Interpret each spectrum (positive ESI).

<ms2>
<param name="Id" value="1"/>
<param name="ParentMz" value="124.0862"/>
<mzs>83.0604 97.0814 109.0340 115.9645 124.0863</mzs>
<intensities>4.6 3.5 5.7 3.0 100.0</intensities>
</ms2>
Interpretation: Ion formula C6H10N3+; adduct and structure open. A better scan would help confirm this. Retention time: 475 s.

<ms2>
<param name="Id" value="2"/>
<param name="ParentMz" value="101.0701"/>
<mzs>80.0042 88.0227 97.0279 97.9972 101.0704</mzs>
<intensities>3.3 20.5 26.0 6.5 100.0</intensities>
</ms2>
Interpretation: Ion formula probably C4H9N2O+. A better scan would help confirm this. Retention time: 476 s.

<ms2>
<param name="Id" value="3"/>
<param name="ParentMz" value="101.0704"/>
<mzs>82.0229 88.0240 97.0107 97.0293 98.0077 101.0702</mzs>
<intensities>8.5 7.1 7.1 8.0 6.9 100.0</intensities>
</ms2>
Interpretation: Ion formula C4H9N2O+; adduct and structure open. A better scan would help confirm this. Retention time: 479 s.

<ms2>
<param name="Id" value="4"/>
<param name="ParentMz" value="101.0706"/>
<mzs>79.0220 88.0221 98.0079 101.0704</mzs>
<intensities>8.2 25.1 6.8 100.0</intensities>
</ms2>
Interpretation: Ion formula C4H9N2O+; adduct and structure open. A better scan would help confirm this. Retention time: 481 s.

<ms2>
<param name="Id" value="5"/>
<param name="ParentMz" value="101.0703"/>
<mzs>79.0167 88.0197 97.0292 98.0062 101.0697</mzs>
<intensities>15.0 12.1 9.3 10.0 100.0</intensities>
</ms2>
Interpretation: Ion formula C4H9N2O+; adduct and structure open. A better scan would help confirm this. Retention time: 484 s.

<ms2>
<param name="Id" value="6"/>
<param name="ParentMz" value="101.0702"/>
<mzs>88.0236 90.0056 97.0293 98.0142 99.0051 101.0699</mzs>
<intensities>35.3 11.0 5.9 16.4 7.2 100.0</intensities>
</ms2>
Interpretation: Ion formula probably C4H9N2O+. Retention time: 489 s.

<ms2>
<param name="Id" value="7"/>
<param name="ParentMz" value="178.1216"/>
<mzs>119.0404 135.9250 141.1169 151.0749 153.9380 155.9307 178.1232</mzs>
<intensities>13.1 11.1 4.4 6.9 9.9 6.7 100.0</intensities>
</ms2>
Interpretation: Ion formula probably C11H16NO+. A better scan would help confirm this. Retention time: 502 s.

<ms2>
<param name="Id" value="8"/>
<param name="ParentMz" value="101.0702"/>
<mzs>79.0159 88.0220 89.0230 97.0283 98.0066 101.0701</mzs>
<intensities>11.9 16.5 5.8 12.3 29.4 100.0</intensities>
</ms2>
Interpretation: Ion formula probably C4H9N2O+. A better scan would help confirm this. Retention time: 513 s.

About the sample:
MS platform: maXis
Run details: run type: blank
Study: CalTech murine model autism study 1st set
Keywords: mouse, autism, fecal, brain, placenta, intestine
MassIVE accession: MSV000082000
